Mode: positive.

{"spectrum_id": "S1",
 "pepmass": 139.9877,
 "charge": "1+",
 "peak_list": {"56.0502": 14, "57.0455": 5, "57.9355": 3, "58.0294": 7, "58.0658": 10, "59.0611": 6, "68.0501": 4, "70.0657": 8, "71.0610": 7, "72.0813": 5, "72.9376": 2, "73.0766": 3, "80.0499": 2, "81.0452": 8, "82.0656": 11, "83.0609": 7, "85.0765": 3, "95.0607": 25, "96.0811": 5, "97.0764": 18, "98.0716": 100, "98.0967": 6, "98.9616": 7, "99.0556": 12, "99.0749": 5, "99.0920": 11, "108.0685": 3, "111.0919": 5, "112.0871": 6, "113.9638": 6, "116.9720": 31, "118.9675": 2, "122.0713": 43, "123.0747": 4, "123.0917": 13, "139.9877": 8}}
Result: Reads as inorganic or metal-containing ion. A better scan would help confirm this. Eluted at 7.5 min.

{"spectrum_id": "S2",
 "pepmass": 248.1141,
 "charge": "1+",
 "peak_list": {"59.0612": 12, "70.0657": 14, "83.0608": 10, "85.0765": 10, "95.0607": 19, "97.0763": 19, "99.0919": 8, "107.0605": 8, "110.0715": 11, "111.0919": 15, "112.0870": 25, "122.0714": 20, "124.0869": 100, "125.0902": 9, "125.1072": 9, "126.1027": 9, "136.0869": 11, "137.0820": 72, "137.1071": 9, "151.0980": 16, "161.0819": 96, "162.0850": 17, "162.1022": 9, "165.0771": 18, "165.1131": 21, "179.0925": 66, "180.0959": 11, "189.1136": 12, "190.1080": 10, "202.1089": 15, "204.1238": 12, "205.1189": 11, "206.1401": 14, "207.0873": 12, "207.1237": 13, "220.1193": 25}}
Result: Ranked ion formulas (unconfirmed): C11H14N5O2+, score 0.79. If right, neutral C11H13N5O2, [M+H]+. Under C11H14N5O2+: fragment formulas: 220.1193 C10H14N5O+, 207.0873 C9H11N4O2+, 204.1238 C10H14N5+, 202.1089 C10H12N5+, 190.1080 C9H12N5+, 189.1136 C10H13N4+, 179.0925 C8H11N4O+, 165.1131 C8H13N4+, 165.0771 C7H9N4O+, 162.1022 C9H12N3+, 161.0819 C8H9N4+, 151.0980 C7H11N4+, 137.1071 C8H13N2+, 137.0820 C6H9N4+, 136.0869 C7H10N3+, 124.0869 C6H10N3+, 122.0714 C6H8N3+, 112.0870 C5H10N3+, 111.0919 C6H11N2+, 110.0715 C5H8N3+, 107.0605 C6H7N2+, 99.0919 C5H11N2+, 97.0763 C5H9N2+, 95.0607 C5H7N2+, 85.0765 C4H9N2+, 83.0608 C4H7N2+, 70.0657 C4H8N+, 59.0612 C2H7N2+. Mass differences fit CO to 220.1193, CO2 to 204.1238, CH2O2 to 202.1089. Eluted at 7.6 min.

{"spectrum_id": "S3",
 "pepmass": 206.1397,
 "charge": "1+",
 "peak_list": {"56.0502": [26, "C3H6N+"], "59.0611": [29, "C2H7N2+"], "68.0501": [18, "C4H6N+"], "70.0657": [29, "C4H8N+"], "73.0654": 100, "81.0452": [19, "C4H5N2+"], "83.0609": [26, "C4H7N2+"], "85.0765": [27, "C4H9N2+"], "95.0607": [37, "C5H7N2+"], "97.0764": [47, "C5H9N2+"], "98.0716": [34, "C4H8N3+"], "109.0762": [37, "C6H9N2+"], "110.0714": [41, "C5H8N3+"], "111.0918": [51, "C6H11N2+"], "112.0871": [55, "C5H10N3+"], "115.9641": 30, "122.0713": [49, "C6H8N3+"], "123.0917": [43, "C7H11N2+"], "124.0869": [52, "C6H10N3+"], "126.1025": [22, "C6H12N3+"], "136.0868": [24, "C7H10N3+"], "137.0819": [82, "C6H9N4+"], "138.1024": [31, "C7H12N3+"], "148.0867": [51, "C8H10N3+"], "149.0821": [29, "C7H9N4+"], "150.1023": [30, "C8H12N3+"], "161.0818": [29, "C8H9N4+"], "163.0977": [40, "C8H11N4+"], "164.0930": [57, "C7H10N5+"], "164.1179": [39, "C9H14N3+"], "165.0769": 28, "165.1134": [79, "C8H13N4+"], "166.1084": [18, "C7H12N5+"], "179.0924": 33, "189.1133": [44, "C10H13N4+"], "206.1397": [97, "C10H16N5+ precursor"]}}
Result: Best ion formula, uncertain: C10H16N5+. Eluted at 7.7 min.

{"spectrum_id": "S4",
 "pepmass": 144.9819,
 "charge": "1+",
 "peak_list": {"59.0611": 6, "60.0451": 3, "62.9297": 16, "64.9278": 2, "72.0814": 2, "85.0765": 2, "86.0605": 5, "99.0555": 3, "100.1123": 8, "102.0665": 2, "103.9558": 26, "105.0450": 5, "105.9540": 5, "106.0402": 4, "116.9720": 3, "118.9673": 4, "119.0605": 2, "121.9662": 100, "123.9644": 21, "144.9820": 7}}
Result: Reads as inorganic or metal-containing ion. Eluted at 7.6 min.

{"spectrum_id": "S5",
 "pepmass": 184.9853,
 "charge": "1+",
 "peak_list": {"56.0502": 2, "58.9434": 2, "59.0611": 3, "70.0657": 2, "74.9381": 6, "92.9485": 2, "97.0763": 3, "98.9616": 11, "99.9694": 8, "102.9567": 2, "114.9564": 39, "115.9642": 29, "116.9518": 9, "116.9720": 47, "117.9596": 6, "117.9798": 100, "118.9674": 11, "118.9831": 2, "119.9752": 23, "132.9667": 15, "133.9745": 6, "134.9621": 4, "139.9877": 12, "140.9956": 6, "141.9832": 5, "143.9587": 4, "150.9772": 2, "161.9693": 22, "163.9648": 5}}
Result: Reads as inorganic or metal-containing ion. A better scan would help confirm this. Eluted at 7.6 min.

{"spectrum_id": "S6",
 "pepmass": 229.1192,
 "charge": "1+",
 "peak_list": {"56.0502": [10, "C3H6N+"], "81.0452": [12, "C4H5N2+"], "95.0607": [11, "C5H7N2+"], "95.0859": [10, "C7H11+"], "97.0763": [11, "C5H9N2+"], "106.0402": [35, "C5H4N3+"], "107.0606": [9, "C6H7N2+"], "110.0714": [21, "C5H8N3+"], "118.9492": 13, "120.0558": [12, "C6H6N3+"], "120.9648": 10, "121.9726": 35, "122.0713": [22, "C6H8N3+"], "134.0713": [9, "C7H8N3+"], "136.0868": [9, "C7H10N3+"], "144.9888": 9, "146.0712": [16, "C8H8N3+"], "147.0663": [100, "C7H7N4+"], "147.0787": [16, "C8H9N3+•"], "148.0744": [11, "C7H8N4+•"], "148.0868": [29, "C8H10N3+"], "149.0820": [17, "C7H9N4+"], "161.0819": [15, "C8H9N4+"], "163.0976": [13, "C8H11N4+"], "163.9650": 14, "165.9622": 36, "173.0821": [11, "C9H9N4+"], "187.0976": [37, "C10H11N4+"], "188.0928": [65, "C9H10N5+"], "188.1056": [87, "C10H12N4+•"], "189.1005": [15, "C9H11N5+•"], "189.1136": [10, "C10H13N4+"], "190.1084": 21, "202.1081": [13, "C10H12N5+"], "206.1038": 9, "229.1189": [56, "C11H13N6+ precursor"]}}
Result: Best ion formula, uncertain: C11H13N6+. The call may need more than this one scan. Eluted at 7.6 min.

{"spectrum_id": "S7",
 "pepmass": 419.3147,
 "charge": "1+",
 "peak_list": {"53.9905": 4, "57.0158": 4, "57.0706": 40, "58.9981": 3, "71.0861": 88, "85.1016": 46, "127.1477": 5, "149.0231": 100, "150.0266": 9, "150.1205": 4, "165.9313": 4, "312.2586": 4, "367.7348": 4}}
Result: Low-mass fragments fit 149.0231 C8H5O3+, 85.1016 C6H13+. Possible markers: 149.0231 (phthalate). Eluted at 7.6 min.

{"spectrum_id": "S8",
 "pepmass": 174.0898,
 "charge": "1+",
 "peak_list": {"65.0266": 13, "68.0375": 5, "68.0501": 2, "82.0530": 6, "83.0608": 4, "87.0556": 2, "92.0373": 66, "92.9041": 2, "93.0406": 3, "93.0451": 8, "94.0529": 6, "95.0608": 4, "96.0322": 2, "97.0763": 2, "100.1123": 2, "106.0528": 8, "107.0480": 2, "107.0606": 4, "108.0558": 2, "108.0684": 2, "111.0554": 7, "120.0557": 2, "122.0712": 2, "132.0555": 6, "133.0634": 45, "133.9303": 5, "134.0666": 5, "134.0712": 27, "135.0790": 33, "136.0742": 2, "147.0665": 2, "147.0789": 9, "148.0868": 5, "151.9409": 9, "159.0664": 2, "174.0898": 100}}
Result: Mass differences fit HCN to 147.0789. Low-mass fragments fit 134.0712 C7H8N3+, 132.0555 C7H6N3+, 107.0606 C6H7N2+, 95.0608 C5H7N2+. Eluted at 7.6 min.

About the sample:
Sample origin: Homo sapiens
Acquired on: Q Exactive
Material: blood plasma
Data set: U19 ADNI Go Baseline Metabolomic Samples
